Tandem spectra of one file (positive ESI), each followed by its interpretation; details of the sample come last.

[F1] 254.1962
- 87.0446;14 "C4H7O2+"
- 89.0603;37 "C4H9O2+"
- 103.0394;4
- 103.0758;7 "C5H11O2+"
- 117.0549;38 "C5H9O3+"
- 133.0860;9 "C6H13O3+"
- 151.0965;100 "C6H15O4+"
- 166.0499;3
- 175.0966;2
- 179.0916;3
- 180.1009;2
- 190.0854;4
- 192.1010;2
- 194.0799;2
- 194.1161;2
- 194.1540;2
- 208.0604;2
- 208.0966;7
- 208.1327;2
- 209.1390;14 "C9H21O5+"
- 218.0814;3
- 218.1170;3
- 236.0554;4
- 236.0913;14
- 236.1281;7
- 236.1645;8
- 237.1263;2
Interpretation: Ion C11H28NO5+, likely [M+NH4]+ of C11H24O5; structure open. (p = 0.88). Retention time: 2.8 min.

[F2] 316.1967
- 87.0446;100 "C4H7O2+"
- 89.0602;5 "C4H9O2+"
- 131.0704;7 "C6H11O3+"
- 157.0861;3
- 175.0966;28
- 263.1493;7 "C12H23O6+"
- 281.1017;2
Interpretation: Tentative composition C12H30NO8+. (p = 0.66). Retention time: 2.9 min.

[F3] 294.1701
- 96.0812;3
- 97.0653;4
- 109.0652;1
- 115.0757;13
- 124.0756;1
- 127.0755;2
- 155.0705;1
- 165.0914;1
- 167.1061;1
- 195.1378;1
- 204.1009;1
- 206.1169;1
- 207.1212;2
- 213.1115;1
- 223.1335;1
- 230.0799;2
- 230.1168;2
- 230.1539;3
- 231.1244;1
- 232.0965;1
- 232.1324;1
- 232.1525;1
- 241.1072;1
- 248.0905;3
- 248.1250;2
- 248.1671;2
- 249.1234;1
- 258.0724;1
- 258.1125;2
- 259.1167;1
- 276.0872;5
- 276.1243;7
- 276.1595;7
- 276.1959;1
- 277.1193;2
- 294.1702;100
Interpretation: The ion is C16H24NO4+. Retention time: 2.9 min.

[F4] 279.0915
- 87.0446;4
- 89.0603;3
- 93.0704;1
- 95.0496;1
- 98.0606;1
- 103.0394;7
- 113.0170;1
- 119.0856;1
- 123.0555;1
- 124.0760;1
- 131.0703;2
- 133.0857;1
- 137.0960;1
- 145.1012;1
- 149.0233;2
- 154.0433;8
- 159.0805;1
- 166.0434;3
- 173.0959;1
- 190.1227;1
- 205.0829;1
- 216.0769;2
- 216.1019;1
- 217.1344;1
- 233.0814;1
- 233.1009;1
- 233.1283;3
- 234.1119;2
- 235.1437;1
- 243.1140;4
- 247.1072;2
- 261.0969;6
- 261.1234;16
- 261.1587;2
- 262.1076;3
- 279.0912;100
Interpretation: Small ions: 159.0805 C11H11O+, 145.1012 C11H13+, 137.0960 C9H13O+, 131.0703 C6H11O3+, 124.0760 C7H10NO+, 123.0555 C6H7N2O+, 119.0856 C9H11+, 103.0394 C4H7O3+, 98.0606 C5H8NO+, 95.0496 C6H7O+, 93.0704 C7H9+, 89.0603 C4H9O2+, 87.0446 C4H7O2+. Commonly read as 89.0603 (polyethylene glycol unit), though other structures fit. Retention time: 2.9 min.

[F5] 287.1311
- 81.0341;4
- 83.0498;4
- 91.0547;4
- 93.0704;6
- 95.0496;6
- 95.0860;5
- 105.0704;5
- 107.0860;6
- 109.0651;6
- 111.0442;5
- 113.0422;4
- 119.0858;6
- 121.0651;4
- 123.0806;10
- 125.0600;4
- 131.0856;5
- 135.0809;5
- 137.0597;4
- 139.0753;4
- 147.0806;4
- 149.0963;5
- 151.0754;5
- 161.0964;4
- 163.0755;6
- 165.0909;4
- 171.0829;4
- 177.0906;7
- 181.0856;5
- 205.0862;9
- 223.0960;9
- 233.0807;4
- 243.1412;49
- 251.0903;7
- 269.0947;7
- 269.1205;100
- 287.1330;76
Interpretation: Tentative composition C14H23O4S+. Retention time: 3.0 min.

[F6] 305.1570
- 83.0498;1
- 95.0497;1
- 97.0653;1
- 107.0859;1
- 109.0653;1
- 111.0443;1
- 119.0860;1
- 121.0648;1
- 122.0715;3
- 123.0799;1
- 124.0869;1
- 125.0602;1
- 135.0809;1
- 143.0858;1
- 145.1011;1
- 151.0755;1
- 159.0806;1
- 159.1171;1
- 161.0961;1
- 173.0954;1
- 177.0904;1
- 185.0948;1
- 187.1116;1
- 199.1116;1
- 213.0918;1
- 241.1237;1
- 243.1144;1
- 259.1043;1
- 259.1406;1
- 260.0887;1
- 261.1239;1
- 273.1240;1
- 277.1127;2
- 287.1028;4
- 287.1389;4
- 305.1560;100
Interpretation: Small ions: 161.0961 C11H13O+, 159.1171 C12H15+, 159.0806 C11H11O+, 143.0858 C11H11+, 135.0809 C9H11O+, 125.0602 C7H9O2+, 124.0869 C6H10N3+, 122.0715 C6H8N3+, 121.0648 C8H9O+, 119.0860 C9H11+, 111.0443 C6H7O2+, 109.0653 C7H9O+, 107.0859 C8H11+, 97.0653 C6H9O+, 95.0497 C6H7O+, 83.0498 C5H7O+. Retention time: 3.0 min.

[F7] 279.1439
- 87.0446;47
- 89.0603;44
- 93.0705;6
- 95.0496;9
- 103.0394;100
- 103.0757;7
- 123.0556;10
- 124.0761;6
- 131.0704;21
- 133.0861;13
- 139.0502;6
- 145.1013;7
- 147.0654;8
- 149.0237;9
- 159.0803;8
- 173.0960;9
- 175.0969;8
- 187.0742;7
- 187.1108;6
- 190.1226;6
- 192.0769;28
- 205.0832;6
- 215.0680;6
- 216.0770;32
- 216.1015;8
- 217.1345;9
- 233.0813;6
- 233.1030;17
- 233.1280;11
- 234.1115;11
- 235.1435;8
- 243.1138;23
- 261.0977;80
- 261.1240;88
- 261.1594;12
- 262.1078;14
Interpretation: Mass differences fit C2H6O to 233.1030, C6H10O4 to 133.0861. Small ions: 147.0654 C6H11O4+, 139.0502 C6H7N2O2+, 133.0861 C6H13O3+, 131.0704 C6H11O3+, 124.0761 C7H10NO+, 123.0556 C6H7N2O+, 103.0757 C5H11O2+, 103.0394 C4H7O3+, 93.0705 C7H9+, 89.0603 C4H9O2+, 87.0446 C4H7O2+. Commonly read as 89.0603 (polyethylene glycol unit), though other structures fit. Retention time: 3.0 min.

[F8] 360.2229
- 87.0446;100 "C4H7O2+"
- 89.0602;10 "C4H9O2+"
- 95.0496;3
- 113.0600;7 "C6H9O2+"
- 117.0913;3
- 131.0704;27 "C6H11O3+"
- 133.0860;4
- 175.0967;6 "C8H15O4+"
- 201.1118;2
- 219.1226;13
- 279.0857;2
- 307.1168;2
- 307.1753;7 "C14H27O7+"
- 325.0905;3
- 325.1273;3
Interpretation: Tentative composition C14H34NO9+. This ion alone may not settle the call. (p = 0.83). Retention time: 3.1 min.

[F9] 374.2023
- 81.0340;2
- 87.0446;100 "C4H7O2+"
- 89.0602;38 "C4H9O2+"
- 99.0445;31 "C5H7O2+"
- 101.0602;3
- 103.0394;81 "C4H7O3+"
- 103.0757;8 "C5H11O2+"
- 117.0549;5 "C5H9O3+"
- 121.0862;3
- 125.0599;7 "C7H9O2+"
- 131.0704;17 "C6H11O3+"
- 133.0860;36 "C6H13O3+"
- 145.0859;3
- 147.0652;9 "C6H11O4+"
- 157.0861;2
- 163.0965;3
- 175.0967;5 "C8H15O4+"
- 177.1123;7 "C8H17O4+"
- 191.0915;3
- 207.1225;5 "C9H19O5+"
- 219.1220;5
- 235.1174;6
- 247.0960;3
- 253.1282;6 "C10H21O7+"
- 275.0909;3
- 275.1497;12 "C13H23O6+"
- 293.1017;4
- 311.1118;3
- 321.0984;5
- 321.1603;3
- 339.1067;6
- 339.1646;20
- 356.1940;4
- 357.1168;3
- 357.2121;5
- 374.1967;10
Interpretation: Tentative composition C14H32NO10+. (p = 0.61). Retention time: 3.1 min.

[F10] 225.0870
- 89.0603;6 "C4H9O2+"
- 90.0635;2
- 91.0642;3
- 95.0496;2 "C6H7O+"
- 95.0860;2 "C7H11+"
- 105.0703;2 "C8H9+"
- 107.0859;2 "C8H11+"
- 109.0652;2 "C7H9O+"
- 119.0859;2 "C9H11+"
- 123.0807;3
- 124.0761;2 "C7H10NO+"
- 133.0646;2 "C9H9O+"
- 133.0758;2 "C8H9N2+"
- 133.1014;2
- 135.0802;2 "C9H11O+"
- 137.0600;2 "C8H9O2+"
- 137.0962;4 "C9H13O+"
- 147.0552;2 "C8H7N2O+"
- 147.0805;3
- 151.0753;3 "C9H11O2+"
- 161.0711;16 "C9H9N2O+"
- 161.0957;4
- 164.0706;8 "C9H10NO2+"
- 165.0909;4
- 167.0703;2 "C9H11O3+"
- 179.0700;2
- 179.0817;13 "C9H11N2O2+"
- 179.1048;3
- 180.0893;4 "C9H12N2O2+•"
- 181.0760;29
- 189.0670;2 "C10H9N2O2+"
- 189.0909;2
- 207.0772;26 "C10H11N2O3+"
- 207.0999;2
- 207.1146;3
- 225.0874;100 "C10H13N2O4+ precursor"
Interpretation: Ion C10H13N2O4+, likely [M+H]+ of C10H12N2O4; structure open. (p = 0.92). Retention time: 3.1 min.

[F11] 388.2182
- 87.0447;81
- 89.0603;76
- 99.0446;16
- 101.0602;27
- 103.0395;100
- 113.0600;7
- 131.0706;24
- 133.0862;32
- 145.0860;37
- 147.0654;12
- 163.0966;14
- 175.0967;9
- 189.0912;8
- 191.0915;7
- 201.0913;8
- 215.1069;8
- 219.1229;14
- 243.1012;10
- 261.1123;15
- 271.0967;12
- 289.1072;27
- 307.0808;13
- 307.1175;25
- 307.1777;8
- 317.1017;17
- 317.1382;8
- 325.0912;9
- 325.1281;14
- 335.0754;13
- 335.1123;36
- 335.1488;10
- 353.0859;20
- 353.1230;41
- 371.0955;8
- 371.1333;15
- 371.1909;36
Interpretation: Small ions: 147.0654 C6H11O4+, 145.0860 C7H13O3+, 133.0862 C6H13O3+, 131.0706 C6H11O3+, 113.0600 C6H9O2+, 103.0395 C4H7O3+, 101.0602 C5H9O2+, 99.0446 C5H7O2+, 89.0603 C4H9O2+, 87.0447 C4H7O2+. Commonly read as 133.0862 (polyethylene glycol unit), 89.0603 (polyethylene glycol unit), though other structures fit. Formula candidates: C15H34NO10+ (52% of fragment height). Retention time: 3.1 min.

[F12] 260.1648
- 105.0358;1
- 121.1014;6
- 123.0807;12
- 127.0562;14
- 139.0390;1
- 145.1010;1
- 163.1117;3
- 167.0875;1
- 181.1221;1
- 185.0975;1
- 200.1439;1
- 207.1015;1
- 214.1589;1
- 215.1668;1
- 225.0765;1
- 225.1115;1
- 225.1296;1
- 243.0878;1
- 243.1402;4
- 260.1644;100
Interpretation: Mass differences fit NH3 to 243.1402. Retention time: 3.2 min.

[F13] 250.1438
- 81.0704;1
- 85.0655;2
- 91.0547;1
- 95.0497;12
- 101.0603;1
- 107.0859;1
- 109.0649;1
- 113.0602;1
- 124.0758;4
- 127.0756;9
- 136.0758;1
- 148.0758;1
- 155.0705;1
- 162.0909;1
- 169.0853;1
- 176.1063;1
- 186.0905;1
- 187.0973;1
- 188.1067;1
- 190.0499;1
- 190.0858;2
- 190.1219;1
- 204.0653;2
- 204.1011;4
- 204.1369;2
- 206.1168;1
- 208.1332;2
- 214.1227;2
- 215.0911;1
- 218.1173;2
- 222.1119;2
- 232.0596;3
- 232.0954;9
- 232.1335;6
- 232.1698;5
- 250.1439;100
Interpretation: Mass differences fit H2O to 232.1335, CH4O to 218.1173, 2 H2O to 214.1227, C2H2O to 208.1332. Small ions: 155.0705 C8H11O3+, 148.0758 C9H10NO+, 136.0758 C8H10NO+, 127.0756 C7H11O2+, 124.0758 C7H10NO+, 113.0602 C6H9O2+, 109.0649 C7H9O+, 107.0859 C8H11+, 101.0603 C5H9O2+, 95.0497 C6H7O+, 91.0547 C7H7+, 85.0655 C5H9O+, 81.0704 C6H9+. Retention time: 3.2 min.

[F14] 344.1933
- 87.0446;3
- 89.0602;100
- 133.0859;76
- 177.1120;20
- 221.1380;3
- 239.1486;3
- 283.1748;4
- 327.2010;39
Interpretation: Small ions: 133.0859 C6H13O3+, 89.0602 C4H9O2+. Commonly read as 133.0859 (polyethylene glycol unit), 89.0602 (polyethylene glycol unit), though other structures fit. Retention time: 3.2 min.

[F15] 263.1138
- 116.0709;2
- 120.0810;2
- 122.0715;2
- 134.0713;1
- 139.0979;2
- 149.0823;2
- 151.0979;2
- 167.0928;4 "C7H11N4O+"
- 172.0869;5 "C10H10N3+"
- 174.1027;15 "C10H12N3+"
- 176.0819;6 "C9H10N3O+"
- 193.1084;18 "C9H13N4O+"
- 200.0819;23 "C11H10N3O+"
- 217.1083;7 "C11H13N4O+"
- 217.1333;3
- 218.0927;9 "C11H12N3O2+"
- 221.1032;27 "C10H13N4O2+"
- 233.0854;3
- 235.1189;12 "C11H15N4O2+"
- 245.1032;67 "C12H13N4O2+"
- 245.1284;23
- 263.1135;100 "C12H15N4O3+ precursor"
Interpretation: Ion C12H15N4O3+, likely [M+H]+ of C12H14N4O3; structure open. (p = 0.79). Retention time: 3.3 min.

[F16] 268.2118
- 89.0602;44 "C4H9O2+"
- 101.0602;6 "C5H9O2+"
- 103.0758;63 "C5H11O2+"
- 107.0707;5 "C4H11O3+"
- 117.0913;6 "C6H13O2+"
- 121.0861;3
- 147.1016;33 "C7H15O3+"
- 161.1173;10
- 165.1122;7 "C7H17O4+"
- 204.1013;2
- 205.1435;6 "C10H21O4+"
- 208.1329;3
- 222.1124;2
- 222.1484;2
- 223.1540;100 "C10H23O5+"
- 232.1327;3
- 250.1073;6
- 250.1440;4
- 250.1803;4
Interpretation: Ion C12H30NO5+, likely [M+NH4]+ of C12H26O5; structure open. Likely class: Organooxygen compounds. (p = 0.88). Retention time: 3.3 min.

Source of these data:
Study organism: Bacillariophyta
Instrument: Q Exactive
Preparation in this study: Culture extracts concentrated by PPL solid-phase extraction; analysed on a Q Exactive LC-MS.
Sample: extract: PPL solid-phase extraction
Data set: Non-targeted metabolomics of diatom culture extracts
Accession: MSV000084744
